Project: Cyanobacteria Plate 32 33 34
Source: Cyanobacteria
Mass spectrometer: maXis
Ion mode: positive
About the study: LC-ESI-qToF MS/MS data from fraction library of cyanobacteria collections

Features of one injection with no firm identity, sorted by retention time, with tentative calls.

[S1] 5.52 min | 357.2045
**strong [10-100%]** 191.0679 [C9H12NaO3+] / 357.2012 [precursor] / 231.0981 [C12H16NaO3+] / 227.1281 [C12H19O4+] / 230.1325
**weak [0-10%]** 192.0701 / 311.1640 / 271.1298 [C15H20NaO3+ (loss of C5H10O)] / 139.0747 [C8H11O2+] / 189.0887 [C10H14NaO2+] / 339.1969 / 272.1288 / 185.1351 / 145.1019 [C11H13+]
Call: C20H30NaO4+; most likely C20H30O4 as [M+Na]+. No structure assigned.

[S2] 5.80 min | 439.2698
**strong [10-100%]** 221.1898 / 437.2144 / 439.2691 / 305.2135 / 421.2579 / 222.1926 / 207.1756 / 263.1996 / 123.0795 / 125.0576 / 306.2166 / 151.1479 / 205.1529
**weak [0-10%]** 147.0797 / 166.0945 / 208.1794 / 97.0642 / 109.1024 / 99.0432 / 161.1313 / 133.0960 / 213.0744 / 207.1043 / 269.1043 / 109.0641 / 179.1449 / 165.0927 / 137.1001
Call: Losses from the precursor: H2O to 421.2579. Low-mass fragments fit 151.1479 C11H19+, 133.0960 C5H13N2O2+. Formula: undetermined. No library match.

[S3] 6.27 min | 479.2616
**strong [10-100%]** 479.2606 [precursor] / 461.2498 [C24H38NaO7+ (loss of H2O)]
**weak [0-10%]** 327.1897 / 341.2076 [C20H30NaO3+] / 462.2536 / 379.1725 [C18H28NaO7+] / 253.0692 / 254.0731 / 327.1071 / 157.0469 [C5H10NaO4+] / 359.2129 / 143.0313 [C4H8NaO4+] / 250.1731 [C19H22+•] / 342.2176 / 193.0886 / 178.0825 / 381.1722 / 109.0635 / 380.1699 / 221.1922 / 301.2115 / 333.2393 [C19H34NaO3+] / 441.2855 / 329.2019
Call: Best ion formula, uncertain: C24H40NaO8+.

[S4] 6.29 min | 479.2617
**strong [10-100%]** 479.2621 [precursor] / 461.2484 [C24H38NaO7+ (loss of H2O)]
**weak [0-10%]** 379.1722 [C18H28NaO7+] / 327.1936 / 341.2085 [C20H30NaO3+] / 157.0467 [C5H10NaO4+] / 327.1033 [C13H20NaO8+] / 462.2494 / 333.2362 / 207.1722 [C12H24NaO+] / 240.0606 / 328.1944 / 359.2180 [C20H32NaO4+] / 250.1753 / 123.0790 [C6H12NaO+] / 143.0285 / 267.0865 [C13H15O6+] / 457.3510 / 200.0746 / 301.2147 / 254.0751 / 125.0220 / 139.0370 [C5H8NaO3+] / 341.1148 / 233.0829 / 412.2622
Call: Best ion formula, uncertain: C24H40NaO8+.

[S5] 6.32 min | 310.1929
**strong [10-100%]** 228.1511 [C13H23ClN+ (loss of C5H6O)] / 230.1483 / 310.1934 [precursor] / 175.1487 [C13H19+] / 229.1541
**weak [0-10%]** 192.1753 [C13H22N+] / 100.0750 [C5H10NO+] / 154.1225 [C9H16NO+] / 101.0141 [C5H6Cl+] / 103.0144 / 133.1013 / 274.2175 / 250.9621 / 149.1312 / 231.1510 / 107.0862 / 193.1781 / 119.0884 / 109.0998 / 152.9420
Call: [M+H]+ of C18H28ClNO; probably Janthielamide, CC(C)=CC(=O)NCCC(C)C=CCC(C)C=CC=CCl or a near isomer.
Structure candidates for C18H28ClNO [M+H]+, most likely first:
  Janthielamide, CC(C)=CC(=O)NCCC(C)C=CCC(C)C=CC=CCl: 0.79
  none of these: 0.21

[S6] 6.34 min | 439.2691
**strong [10-100%]** 221.1894 [C15H25O+] / 207.1740 [C14H23O+] / 222.1942 / 439.2689 [precursor] / 123.0797 [C8H11O+] / 319.2260 [C20H31O3+] / 437.2135 / 421.2580 [C24H37O6+ (loss of H2O)]
**weak [0-10%]** 208.1794 / 179.1435 [C12H19O+] / 151.1456 / 95.0859 [C7H11+] / 109.0646 [C7H9O+] / 111.0823 / 139.0741 / 221.1156 [C13H17O3+] / 99.0442 [C5H7O2+] / 147.1133 / 269.1078 / 167.0672 / 320.2312 / 137.0945 / 259.2082 / 165.1282 / 403.2491 / 209.1896 / 421.2988 / 109.1000
Call: Best ion formula, uncertain: C24H39O7+.

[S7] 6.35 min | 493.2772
**strong [10-100%]** 493.2765 [precursor] / 341.2082 [C20H30NaO3+]
**weak [0-10%]** 342.2072 / 475.2670 [C25H40NaO7+ (loss of H2O)] / 393.1893 [C19H30NaO7+] / 267.0843 [C11H16NaO6+] / 341.1225 / 476.2666 / 127.0766 / 222.1903
Call: Best ion formula, uncertain: C25H42NaO8+.

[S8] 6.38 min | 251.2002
**strong [10-100%]** 251.2003 [precursor] / 109.1002 [C8H13+] / 163.1134 / 149.1320 [C11H17+] / 123.1155 / 215.1804 [C16H23+ (loss of 2 H2O)] / 172.0978 / 121.1026 / 233.1896 [C16H25O+ (loss of H2O)] / 159.1164 / 107.0851 [C8H11+] / 149.0958 [C10H13O+] / 181.1223 [C11H17O2+ (loss of C5H10)] / 177.1275 [C12H17O+ (loss of C4H10O)] / 169.1210 / 173.1337 / 234.1884 / 137.1311 / 191.1797 [C14H23+ (loss of C2H4O2)] / 95.0852 [C7H11+] / 209.1527 [C13H21O2+ (loss of C3H6)] / 151.1128 [C10H15O+] / 135.1174 [C10H15+] / 195.1394
**weak [0-10%]** 133.0975 / 155.1091 / 145.1034 / 167.1049
Call: A weak lead: FA 16:3, C16H26O2, [M+H]+.

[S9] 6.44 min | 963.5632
**strong [10-100%]** 493.2754 / 494.2805 / 475.2633
**weak [0-10%]** 495.2868 / 479.2639 / 341.2077 [C20H30NaO3+] / 342.2096 / 393.1854 / 157.0453 / 480.2735 / 509.2513
Call: Best ion formula, uncertain: C50H84NaO16+.

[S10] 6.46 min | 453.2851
**strong [10-100%]** 221.1911 [C15H25O+] / 222.1942 / 453.2858 [precursor] / 319.2267 [C20H31O3+] / 123.0800 [C8H11O+]
**weak [0-10%]** 179.1453 / 109.0644 [C7H9O+] / 179.1082 / 207.1769 / 99.0445 [C5H7O2+] / 147.1202 / 227.0910 [C11H15O5+] / 111.0800 [C7H11O+] / 139.0750 [C8H11O2+] / 151.1482 [C11H19+] / 109.1009 [C8H13+] / 161.0952 [C11H13O+] / 125.1347 / 135.1198 / 105.0683 / 451.2262 / 320.2306 / 124.0821 / 119.0856 / 451.1742 / 283.1187 / 165.1280 / 137.0979
Call: Best ion formula, uncertain: C25H41O7+.

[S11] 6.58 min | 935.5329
**strong [10-100%]** 479.2626 / 480.2654 / 461.2498
**weak [0-10%]** 341.2093 / 221.1894 [C15H25O+] / 481.2648 / 439.2682 / 458.2427 / 342.2118 / 222.1933 / 462.2535 / 467.2495 / 477.2184 / 379.1693 / 467.7482 / 458.7378
Call: Best ion formula, uncertain: C48H80NaO16+.

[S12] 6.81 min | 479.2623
**strong [10-100%]** 479.2620 [precursor] / 341.2102 / 461.2525 [C24H38NaO7+ (loss of H2O)]
**weak [0-10%]** 143.0327 [C6H7O4+] / 379.1716 [C18H28NaO7+] / 137.0929 [C7H14NaO+] / 253.0652 / 124.0098 / 342.2112 / 462.2512 / 221.1911 [C15H25O+]
Call: C24H40NaO8+; most likely C24H40O8 as [M+Na]+. No structure assigned.

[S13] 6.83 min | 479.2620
**strong [10-100%]** 479.2630 [precursor] / 341.2115 [C22H29O3+] / 461.2514 [C24H38NaO7+ (loss of H2O)] / 221.1899 [C15H25O+]
**weak [0-10%]** 139.0739 [C6H12NaO2+] / 379.1727 [C18H28NaO7+] / 240.0624 [C11H12O6+•] / 342.2100 / 477.2131
Call: C24H40NaO8+; most likely C24H40O8 as [M+Na]+. No structure assigned.

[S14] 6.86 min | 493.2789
**strong [10-100%]** 493.2788 [precursor] / 341.2098
**weak [0-10%]** 475.2672 [C25H40NaO7+ (loss of H2O)] / 157.0466 [C5H10NaO4+] / 221.1886 / 393.1886 [C19H30NaO7+] / 254.0762 / 333.2426 [C21H33O3+] / 342.2144 / 476.2718 / 233.1530 [C15H21O2+] / 341.1212 / 359.2187 [C20H32NaO4+] / 181.0830 [C8H14NaO3+] / 255.0795 / 222.1977 / 267.0843 [C11H16NaO6+] / 315.2332 [C21H31O2+] / 394.1911 / 139.0369 [C5H8NaO3+] / 179.1776 / 477.2742 / 315.1648 / 139.0776 / 179.1413 [C10H20NaO+] / 123.0808 [C8H11O+] / 138.0257 / 207.0637
Call: C25H42NaO8+; most likely C25H42O8 as [M+Na]+. No structure assigned.
Structure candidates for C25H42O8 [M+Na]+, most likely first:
  CCCCCC(O)C=CC1C(=O)CC(O)C1CCCCCCC(=O)OC(CO)COC(C)=O: 0.16
  CCCCCC(O)C=CC1C(=O)CC(O)C1CCCCCCC(=O)OCC(CO)OC(C)=O: 0.13
  CCCCCC(O)C=CC1C(=O)CC(O)C1CCCCCCC(=O)OCC(O)COC(C)=O: 0.10
  none of these: 0.61

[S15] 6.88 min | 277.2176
**strong [10-100%]** 277.2172 [precursor] / 135.1174 [C10H15+]
**weak [0-10%]** 163.1488 [C12H19+] / 121.1016 [C9H13+] / 259.2066 [C18H27O+ (loss of H2O)] / 149.1328 [C11H17+] / 133.1016 [C10H13+] / 241.1953 [C18H25+ (loss of 2 H2O)] / 147.1163 [C11H15+] / 221.1533 [C14H21O2+ (loss of C4H8)] / 107.0856 [C8H11+] / 105.0696 [C8H9+] / 207.1381 [C13H19O2+ (loss of C5H10)] / 235.1691 [C15H23O2+ (loss of C3H6)] / 195.1375 [C12H19O2+ (loss of C6H10)] / 109.1013 [C8H13+] / 175.1489 [C13H19+] / 181.1222 [C11H17O2+ (loss of C7H12)] / 231.1726 / 193.1214 [C12H17O2+ (loss of C6H12)] / 161.1326 [C12H17+] / 119.0858 [C9H11+] / 131.0863 [C10H11+] / 171.1175 / 93.0690 [C7H9+] / 157.1018 / 167.1065 [C10H15O2+] / 145.1014 [C11H13+]
Call: The ion is C18H29O2+. A better scan would help confirm this.

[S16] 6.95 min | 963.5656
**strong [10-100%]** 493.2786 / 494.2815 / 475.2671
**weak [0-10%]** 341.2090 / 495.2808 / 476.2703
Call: Best ion formula, uncertain: C50H84NaO16+.

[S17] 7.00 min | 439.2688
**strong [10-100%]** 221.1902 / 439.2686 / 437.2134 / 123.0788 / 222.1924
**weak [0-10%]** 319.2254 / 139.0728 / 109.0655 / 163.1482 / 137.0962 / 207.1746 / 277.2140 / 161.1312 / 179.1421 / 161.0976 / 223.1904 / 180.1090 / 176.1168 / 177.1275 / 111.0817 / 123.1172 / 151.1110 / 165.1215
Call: Low-mass fragments fit 163.1482 C12H19+, 109.0655 C7H9O+. Formula: undetermined. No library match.

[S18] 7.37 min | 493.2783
**strong [10-100%]** 493.2783 [precursor] / 341.2099 / 475.2649 [C25H40NaO7+ (loss of H2O)] / 254.0757 / 476.2738 [C25H41NaO7+•] / 157.0470 [C5H10NaO4+]
**weak [0-10%]** 341.1771 / 259.1289 [C14H20NaO3+] / 123.0840 / 393.1850
Call: C25H42NaO8+; most likely C25H42O8 as [M+Na]+. No structure assigned.
Structure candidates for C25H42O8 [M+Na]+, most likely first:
  CCCCCC(O)C=CC1C(=O)CC(O)C1CCCCCCC(=O)OC(CO)COC(C)=O: 0.16
  CCCCCC(O)C=CC1C(=O)CC(O)C1CCCCCCC(=O)OCC(CO)OC(C)=O: 0.13
  CCCCCC(O)C=CC1C(=O)CC(O)C1CCCCCCC(=O)OCC(O)COC(C)=O: 0.10
  none of these: 0.61

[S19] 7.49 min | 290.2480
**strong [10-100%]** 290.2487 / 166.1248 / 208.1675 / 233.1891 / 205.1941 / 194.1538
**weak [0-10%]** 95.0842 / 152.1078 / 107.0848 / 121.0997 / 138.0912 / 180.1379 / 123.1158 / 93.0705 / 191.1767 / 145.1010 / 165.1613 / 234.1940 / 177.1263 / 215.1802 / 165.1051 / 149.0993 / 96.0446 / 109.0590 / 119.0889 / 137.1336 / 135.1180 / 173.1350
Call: C19H32NO+; most likely C19H31NO as [M+H]+. No structure assigned.
